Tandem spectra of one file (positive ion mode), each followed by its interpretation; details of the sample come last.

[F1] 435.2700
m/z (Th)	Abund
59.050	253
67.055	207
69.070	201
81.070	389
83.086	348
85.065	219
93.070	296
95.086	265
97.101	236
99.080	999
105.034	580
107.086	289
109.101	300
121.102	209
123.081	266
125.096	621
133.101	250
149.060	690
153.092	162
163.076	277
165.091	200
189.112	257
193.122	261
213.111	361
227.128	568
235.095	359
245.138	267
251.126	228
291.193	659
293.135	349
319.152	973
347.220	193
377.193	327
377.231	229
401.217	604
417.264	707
By mass alone: 133.101 C10H13+, 121.102 C9H13+, 109.101 C8H13+, 107.086 C8H11+, 97.101 C7H13+, 95.086 C7H11+, 93.070 C7H9+, 83.086 C6H11+, 81.070 C6H9+, 69.070 C5H9+, 67.055 C5H7+, 59.050 C3H7O+. No confident formula. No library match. tR 180 s.

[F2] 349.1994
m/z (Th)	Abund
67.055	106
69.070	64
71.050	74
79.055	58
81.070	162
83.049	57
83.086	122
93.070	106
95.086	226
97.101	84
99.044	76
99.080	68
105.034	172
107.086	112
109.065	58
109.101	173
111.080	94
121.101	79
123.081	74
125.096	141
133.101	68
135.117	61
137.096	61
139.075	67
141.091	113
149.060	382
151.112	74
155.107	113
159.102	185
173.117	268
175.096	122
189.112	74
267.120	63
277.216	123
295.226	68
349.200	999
Best ion formula, uncertain: C18H30NaO5+. (p = 0.63). tR 182 s.
Fragment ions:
67.055 = C5H7+
69.070 = C5H9+
71.050 = C4H7O+
79.055 = C6H7+
81.070 = C6H9+
83.049 = C5H7O+
83.086 = C6H11+
93.070 = C7H9+
95.086 = C7H11+
97.101 = C7H13+
99.044 = C5H7O2+
99.080 = C6H11O+
105.034 = C7H5O+
107.086 = C8H11+
109.065 = C7H9O+
109.101 = C8H13+
111.080 = C7H11O+
121.101 = C9H13+
123.081 = C8H11O+
125.096 = C8H13O+
133.101 = C10H13+
135.117 = C10H15+
137.096 = C9H13O+
139.075 = C8H11O2+
141.091 = C8H13O2+
149.060 = C9H9O2+
151.112 = C10H15O+
155.107 = C9H15O2+
159.102 = C8H15O3+
173.117 = C9H17O3+
175.096 = C8H15O4+
189.112 = C9H17O4+
267.120 = C12H20NaO5+ loss of C6H10
349.200 = precursor

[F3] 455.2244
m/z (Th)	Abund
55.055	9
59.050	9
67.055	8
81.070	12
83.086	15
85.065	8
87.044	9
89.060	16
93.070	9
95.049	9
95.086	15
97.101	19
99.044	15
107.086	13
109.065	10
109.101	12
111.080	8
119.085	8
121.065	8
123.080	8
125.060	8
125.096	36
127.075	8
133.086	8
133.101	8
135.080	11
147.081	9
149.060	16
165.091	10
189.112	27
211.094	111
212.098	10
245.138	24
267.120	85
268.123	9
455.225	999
Best ion formula, uncertain: C21H36NaO9+. tR 184 s.
Fragment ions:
55.055 = C4H7+
59.050 = C3H7O+
67.055 = C5H7+
81.070 = C6H9+
83.086 = C6H11+
85.065 = C5H9O+
87.044 = C4H7O2+
89.060 = C4H9O2+
93.070 = C7H9+
95.049 = C6H7O+
95.086 = C7H11+
97.101 = C7H13+
99.044 = C5H7O2+
107.086 = C8H11+
109.065 = C7H9O+
109.101 = C8H13+
111.080 = C7H11O+
119.085 = C9H11+
121.065 = C8H9O+
123.080 = C8H11O+
125.060 = C7H9O2+
125.096 = C8H13O+
127.075 = C7H11O2+
133.086 = C6H13O3+
133.101 = C10H13+
135.080 = C9H11O+
147.081 = C10H11O+
149.060 = C9H9O2+
165.091 = C10H13O2+
189.112 = C9H17O4+
211.094 = C9H16NaO4+
267.120 = C12H20NaO5+
455.225 = precursor

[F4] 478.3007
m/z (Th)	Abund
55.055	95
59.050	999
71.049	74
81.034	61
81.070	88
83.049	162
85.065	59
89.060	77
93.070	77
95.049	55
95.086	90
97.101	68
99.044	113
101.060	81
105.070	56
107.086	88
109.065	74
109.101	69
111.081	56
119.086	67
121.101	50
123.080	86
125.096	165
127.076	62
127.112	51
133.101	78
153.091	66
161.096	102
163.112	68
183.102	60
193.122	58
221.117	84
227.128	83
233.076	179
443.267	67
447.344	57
C23H44NO9+; most likely C23H40O9 as [M+NH4]+. No structure assigned. (p = 0.86). tR 184 s.
Fragment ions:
55.055 = C4H7+
59.050 = C3H7O+
71.049 = C4H7O+
81.034 = C5H5O+
81.070 = C6H9+
83.049 = C5H7O+
85.065 = C5H9O+
89.060 = C4H9O2+
93.070 = C7H9+
95.049 = C6H7O+
95.086 = C7H11+
97.101 = C7H13+
99.044 = C5H7O2+
101.060 = C5H9O2+
105.070 = C8H9+
107.086 = C8H11+
109.065 = C7H9O+
109.101 = C8H13+
111.081 = C7H11O+
119.086 = C9H11+
121.101 = C9H13+
123.080 = C8H11O+
125.096 = C8H13O+
127.076 = C7H11O2+
127.112 = C8H15O+
133.101 = C10H13+
153.091 = C9H13O2+
161.096 = C11H13O+
163.112 = C11H15O+
183.102 = C10H15O3+
193.122 = C12H17O2+
221.117 = C13H17O3+
227.128 = C12H19O4+
443.267 = C23H39O8+ loss of H2O + NH3

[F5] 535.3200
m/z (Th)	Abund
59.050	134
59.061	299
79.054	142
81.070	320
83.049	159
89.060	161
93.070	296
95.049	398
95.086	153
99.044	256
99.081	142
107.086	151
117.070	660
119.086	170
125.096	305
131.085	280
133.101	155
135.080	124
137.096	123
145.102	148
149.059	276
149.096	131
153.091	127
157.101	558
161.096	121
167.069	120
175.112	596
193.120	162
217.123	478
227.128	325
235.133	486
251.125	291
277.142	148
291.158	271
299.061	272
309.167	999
By mass alone: 157.101 C12H13+, 145.102 C11H13+, 133.101 C10H13+, 131.085 C10H11+, 119.086 C9H11+, 117.070 C9H9+, 107.086 C8H11+, 95.086 C7H11+, 93.070 C7H9+, 89.060 C4H9O2+, 81.070 C6H9+, 79.054 C6H7+, 59.061 C2H7N2+, 59.050 C3H7O+. Possible markers: 89.060 (polyethylene glycol unit). No confident formula. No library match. tR 184 s.

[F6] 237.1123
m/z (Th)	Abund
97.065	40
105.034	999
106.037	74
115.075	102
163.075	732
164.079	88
C13H17O4+; most likely C13H16O4 as [M+H]+. No structure assigned. This scan alone may not settle the call. (p = 0.84). tR 185 s.
Fragment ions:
105.034 = C7H5O+
115.075 = C6H11O2+
163.075 = C10H11O2+ loss of C3H6O2

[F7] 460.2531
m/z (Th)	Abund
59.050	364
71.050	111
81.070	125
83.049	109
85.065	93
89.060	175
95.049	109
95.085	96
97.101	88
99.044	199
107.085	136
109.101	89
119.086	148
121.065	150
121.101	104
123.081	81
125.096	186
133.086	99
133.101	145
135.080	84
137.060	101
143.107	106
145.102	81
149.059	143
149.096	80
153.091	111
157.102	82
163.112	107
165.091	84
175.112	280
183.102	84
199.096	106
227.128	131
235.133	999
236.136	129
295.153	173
Best ion formula, uncertain: C22H38NO9+. (p = 0.78). tR 185 s.
Fragment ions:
59.050 = C3H7O+
71.050 = C4H7O+
81.070 = C6H9+
83.049 = C5H7O+
85.065 = C5H9O+
89.060 = C4H9O2+
95.049 = C6H7O+
95.085 = C7H11+
97.101 = C7H13+
99.044 = C5H7O2+
107.085 = C8H11+
109.101 = C8H13+
119.086 = C9H11+
121.065 = C8H9O+
121.101 = C9H13+
123.081 = C8H11O+
125.096 = C8H13O+
133.086 = C6H13O3+
133.101 = C10H13+
135.080 = C9H11O+
137.060 = C8H9O2+
143.107 = C8H15O2+
145.102 = C11H13+
149.059 = C9H9O2+
149.096 = C10H13O+
153.091 = C9H13O2+
157.102 = C12H13+
163.112 = C11H15O+
165.091 = C10H13O2+
175.112 = C12H15O+
183.102 = C10H15O3+
199.096 = C10H15O4+
227.128 = C12H19O4+
235.133 = C14H19O3+
295.153 = C16H23O5+

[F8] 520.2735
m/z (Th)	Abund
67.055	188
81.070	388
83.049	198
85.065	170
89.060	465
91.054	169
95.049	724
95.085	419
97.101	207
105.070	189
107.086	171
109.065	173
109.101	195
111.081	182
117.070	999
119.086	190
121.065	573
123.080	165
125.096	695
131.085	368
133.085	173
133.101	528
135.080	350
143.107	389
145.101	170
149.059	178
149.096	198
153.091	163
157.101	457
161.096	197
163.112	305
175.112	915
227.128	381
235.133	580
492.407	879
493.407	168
By mass alone: 157.101 C12H13+, 145.101 C11H13+, 133.101 C10H13+, 131.085 C10H11+, 119.086 C9H11+, 117.070 C9H9+, 109.101 C8H13+, 107.086 C8H11+, 105.070 C8H9+, 97.101 C7H13+, 95.085 C7H11+, 91.054 C7H7+, 89.060 C4H9O2+, 81.070 C6H9+, 67.055 C5H7+. Possible markers: 91.054 (benzyl or tropylium), 89.060 (polyethylene glycol unit). No confident formula. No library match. tR 185 s.

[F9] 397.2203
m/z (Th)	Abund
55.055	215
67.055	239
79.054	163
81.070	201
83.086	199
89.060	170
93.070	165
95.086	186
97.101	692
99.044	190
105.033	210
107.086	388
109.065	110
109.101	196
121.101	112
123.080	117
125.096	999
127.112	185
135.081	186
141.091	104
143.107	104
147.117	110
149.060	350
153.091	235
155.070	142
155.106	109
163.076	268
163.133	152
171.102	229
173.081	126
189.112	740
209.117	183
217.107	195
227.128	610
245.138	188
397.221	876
Best ion formula, uncertain: C19H34NaO7+. The call may need more than this one scan. (p = 0.61). tR 186 s.
Fragment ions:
55.055 = C4H7+
67.055 = C5H7+
79.054 = C6H7+
81.070 = C6H9+
83.086 = C6H11+
89.060 = C4H9O2+
93.070 = C7H9+
95.086 = C7H11+
97.101 = C7H13+
99.044 = C5H7O2+
105.033 = C7H5O+
107.086 = C8H11+
109.065 = C7H9O+
109.101 = C8H13+
121.101 = C9H13+
123.080 = C8H11O+
125.096 = C8H13O+
127.112 = C8H15O+
135.081 = C9H11O+
141.091 = C8H13O2+
143.107 = C8H15O2+
147.117 = C11H15+
149.060 = C9H9O2+
153.091 = C9H13O2+
155.070 = C8H11O3+
155.106 = C9H15O2+
163.076 = C10H11O2+
163.133 = C8H19O3+
171.102 = C9H15O3+
173.081 = C8H13O4+
189.112 = C9H17O4+
227.128 = C12H19O4+
397.221 = precursor

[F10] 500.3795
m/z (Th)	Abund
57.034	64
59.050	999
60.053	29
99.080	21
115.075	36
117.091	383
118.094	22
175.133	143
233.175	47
Likely PPG (8), CC(O)COC(C)COC(C)COC(C)COC(C)COC(C)COC(C)COC(C)CO (C24H50O9, [M+NH4]+). (p = 0.72). tR 186 s.
Fragment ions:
57.034 = C3H5O+
59.050 = C3H7O+
117.091 = C6H13O2+
175.133 = C9H19O3+
233.175 = C12H25O4+
Chance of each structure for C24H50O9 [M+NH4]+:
0.72 PPG (8), CC(O)COC(C)COC(C)COC(C)COC(C)COC(C)COC(C)COC(C)CO
0.06 CC(O)COC(C)COC(C)COC(C)COCC(C)OCC(C)OCC(C)OCC(C)O
0.22 other

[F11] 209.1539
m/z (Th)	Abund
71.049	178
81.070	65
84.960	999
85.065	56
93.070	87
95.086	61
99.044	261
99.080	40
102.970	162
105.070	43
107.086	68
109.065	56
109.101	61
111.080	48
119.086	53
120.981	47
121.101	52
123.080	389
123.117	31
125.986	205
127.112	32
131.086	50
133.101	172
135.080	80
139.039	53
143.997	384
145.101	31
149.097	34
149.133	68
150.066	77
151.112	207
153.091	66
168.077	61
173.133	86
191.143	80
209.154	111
C13H21O2+; most likely C13H20O2 as [M+H]+. No structure assigned. Much of the strong signal is not assigned to this ion. tR 187 s.

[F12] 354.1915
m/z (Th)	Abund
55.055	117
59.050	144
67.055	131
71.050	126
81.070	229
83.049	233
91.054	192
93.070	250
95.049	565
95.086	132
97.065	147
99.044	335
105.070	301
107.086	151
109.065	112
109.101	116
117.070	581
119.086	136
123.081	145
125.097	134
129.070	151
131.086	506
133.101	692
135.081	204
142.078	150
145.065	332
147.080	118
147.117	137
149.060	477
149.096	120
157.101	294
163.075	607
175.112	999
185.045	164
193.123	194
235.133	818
Best ion formula, uncertain: C16H29NNaO6+. Another ion of the same compound would help confirm this. (p = 0.75). tR 187 s.
Fragment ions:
55.055 = C4H7+
59.050 = C3H7O+
67.055 = C5H7+
71.050 = C4H7O+
81.070 = C6H9+
83.049 = C5H7O+
91.054 = C7H7+
93.070 = C7H9+
95.049 = C6H7O+
95.086 = C7H11+
97.065 = C6H9O+
99.044 = C5H7O2+
105.070 = C8H9+
107.086 = C8H11+
109.065 = C7H9O+
109.101 = C8H13+
117.070 = C9H9+
119.086 = C9H11+
123.081 = C8H11O+
125.097 = C8H13O+
129.070 = C10H9+
131.086 = C10H11+
133.101 = C10H13+
135.081 = C9H11O+
142.078 = C11H10+•
145.065 = C10H9O+
147.080 = C10H11O+
147.117 = C11H15+
149.060 = C9H9O2+
149.096 = C10H13O+
157.101 = C12H13+
163.075 = C10H11O2+
175.112 = C12H15O+
185.045 = C8H9O5+
193.123 = C12H17O2+
235.133 = C14H19O3+

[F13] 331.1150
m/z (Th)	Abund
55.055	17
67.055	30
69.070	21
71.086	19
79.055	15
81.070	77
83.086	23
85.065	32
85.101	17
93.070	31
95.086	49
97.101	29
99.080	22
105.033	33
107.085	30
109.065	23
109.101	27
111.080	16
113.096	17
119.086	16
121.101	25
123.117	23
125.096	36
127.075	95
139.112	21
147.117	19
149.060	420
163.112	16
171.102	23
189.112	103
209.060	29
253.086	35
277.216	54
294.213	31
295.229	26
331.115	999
By mass alone: 123.117 C9H15+, 121.101 C9H13+, 109.101 C8H13+, 107.085 C8H11+, 97.101 C7H13+, 95.086 C7H11+, 93.070 C7H9+, 83.086 C6H11+, 81.070 C6H9+, 67.055 C5H7+. Tentative formulas, best first: C16H18F3O4+ (87% of fragment height); C16H20NaO6+ (87% of fragment height). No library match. tR 188 s.

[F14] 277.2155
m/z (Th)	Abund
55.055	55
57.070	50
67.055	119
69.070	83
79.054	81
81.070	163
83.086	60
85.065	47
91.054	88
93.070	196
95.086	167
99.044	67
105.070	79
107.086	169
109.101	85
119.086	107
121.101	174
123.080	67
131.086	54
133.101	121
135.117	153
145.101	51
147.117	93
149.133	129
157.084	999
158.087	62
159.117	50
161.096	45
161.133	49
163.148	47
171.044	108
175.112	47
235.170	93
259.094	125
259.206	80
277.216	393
Ion formula C18H29O2+; adduct and structure open. (p = 1.00). tR 189 s.
Fragment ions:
55.055 = C4H7+
57.070 = C4H9+
67.055 = C5H7+
69.070 = C5H9+
79.054 = C6H7+
81.070 = C6H9+
83.086 = C6H11+
85.065 = C5H9O+
91.054 = C7H7+
93.070 = C7H9+
95.086 = C7H11+
99.044 = C5H7O2+
105.070 = C8H9+
107.086 = C8H11+
109.101 = C8H13+
119.086 = C9H11+
121.101 = C9H13+
123.080 = C8H11O+
131.086 = C10H11+
133.101 = C10H13+
135.117 = C10H15+
145.101 = C11H13+
147.117 = C11H15+
149.133 = C11H17+
159.117 = C12H15+
161.096 = C11H13O+
161.133 = C12H17+
163.148 = C12H19+
175.112 = C12H15O+
235.170 = C15H23O2+ loss of C3H6
259.206 = C18H27O+ loss of H2O
277.216 = precursor

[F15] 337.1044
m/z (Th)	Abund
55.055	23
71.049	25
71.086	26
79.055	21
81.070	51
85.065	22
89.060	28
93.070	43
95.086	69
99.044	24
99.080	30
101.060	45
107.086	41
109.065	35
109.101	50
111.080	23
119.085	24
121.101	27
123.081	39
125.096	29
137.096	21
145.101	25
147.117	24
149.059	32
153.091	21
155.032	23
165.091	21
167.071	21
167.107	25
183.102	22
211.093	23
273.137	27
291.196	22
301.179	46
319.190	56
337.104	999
Best ion formula, uncertain: C18H18NaO5+. Another ion of the same compound would help confirm this. (p = 0.82). tR 189 s.
Fragment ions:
55.055 = C4H7+
71.049 = C4H7O+
71.086 = C5H11+
79.055 = C6H7+
81.070 = C6H9+
85.065 = C5H9O+
93.070 = C7H9+
95.086 = C7H11+
99.044 = C5H7O2+
99.080 = C6H11O+
101.060 = C5H9O2+
107.086 = C8H11+
109.065 = C7H9O+
109.101 = C8H13+
111.080 = C7H11O+
119.085 = C9H11+
121.101 = C9H13+
123.081 = C8H11O+
125.096 = C8H13O+
137.096 = C9H13O+
145.101 = C11H13+
147.117 = C11H15+
149.059 = C9H9O2+
153.091 = C9H13O2+
155.032 = C5H8NaO4+
165.091 = C10H13O2+
167.071 = C9H11O3+
167.107 = C10H15O2+
183.102 = C10H15O3+
337.104 = precursor

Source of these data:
Species: Homo sapiens
Mass spectrometer: Q Exactive
Study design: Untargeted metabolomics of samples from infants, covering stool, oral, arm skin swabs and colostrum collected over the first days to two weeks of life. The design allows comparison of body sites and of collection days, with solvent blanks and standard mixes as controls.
Time: day 1
Material: arm skin swab
Method: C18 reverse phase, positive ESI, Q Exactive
Extract: ethanol-water (9:1)
